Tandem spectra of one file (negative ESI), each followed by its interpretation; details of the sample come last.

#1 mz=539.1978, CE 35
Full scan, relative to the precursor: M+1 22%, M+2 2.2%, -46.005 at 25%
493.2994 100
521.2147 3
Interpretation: Tentative composition C22H35O15-. This scan alone may not settle the call. Much of the strong signal is not assigned to this ion. RT = 1734 s

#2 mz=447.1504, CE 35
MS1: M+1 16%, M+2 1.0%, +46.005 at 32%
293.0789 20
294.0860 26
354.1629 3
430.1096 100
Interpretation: Tentative composition C19H27O12-. This ion alone may not settle the call. RT = 1722 s

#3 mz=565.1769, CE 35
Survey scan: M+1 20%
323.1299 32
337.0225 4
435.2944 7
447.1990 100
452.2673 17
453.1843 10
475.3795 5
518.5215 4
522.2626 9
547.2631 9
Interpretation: Tentative composition C23H33O16-. This scan alone may not settle the call. Much of the strong signal is not assigned to this ion. RT = 1722 s

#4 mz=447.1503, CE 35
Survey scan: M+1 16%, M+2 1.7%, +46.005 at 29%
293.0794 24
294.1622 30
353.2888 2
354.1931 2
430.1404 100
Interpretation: Tentative composition C19H27O12-. This ion alone may not settle the call. Much of the strong signal is not assigned to this ion. RT = 1724 s

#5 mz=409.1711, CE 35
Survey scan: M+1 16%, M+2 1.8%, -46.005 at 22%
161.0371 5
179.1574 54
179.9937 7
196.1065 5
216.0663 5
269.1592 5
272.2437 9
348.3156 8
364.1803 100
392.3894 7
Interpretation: Tentative composition C17H29O11-. This scan alone may not settle the call. Much of the strong signal is not assigned to this ion. RT = 1736 s

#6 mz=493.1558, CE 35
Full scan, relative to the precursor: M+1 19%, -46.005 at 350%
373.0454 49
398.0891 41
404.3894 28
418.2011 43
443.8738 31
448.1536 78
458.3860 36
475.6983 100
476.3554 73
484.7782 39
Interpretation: Tentative composition C20H29O14-. This scan alone may not settle the call. Much of the strong signal is not assigned to this ion. RT = 1727 s

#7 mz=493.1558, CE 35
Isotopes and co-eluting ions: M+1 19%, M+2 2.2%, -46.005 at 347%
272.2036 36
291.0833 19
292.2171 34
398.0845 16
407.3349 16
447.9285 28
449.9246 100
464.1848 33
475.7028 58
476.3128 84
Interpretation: Tentative composition C20H29O14-. This scan alone may not settle the call. Much of the strong signal is not assigned to this ion. RT = 1726 s

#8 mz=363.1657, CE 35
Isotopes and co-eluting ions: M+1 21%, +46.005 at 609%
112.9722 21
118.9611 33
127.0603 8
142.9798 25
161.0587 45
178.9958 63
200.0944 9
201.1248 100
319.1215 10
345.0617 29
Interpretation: Tentative composition C16H27O9-. This ion alone may not settle the call. Much of the strong signal is not assigned to this ion. RT = 1730 s

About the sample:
Listed for the study as a whole: Petroselinum crispum, blank sample
Instrument: LTQ-FT (Thermo Fisher Scientific)
Sample: treatment: greenhouse grown; organism: Petroselinum crispum; tissue: shoot; cultivar: Paramount
Project: LC-MS analysis of parsley
Accession: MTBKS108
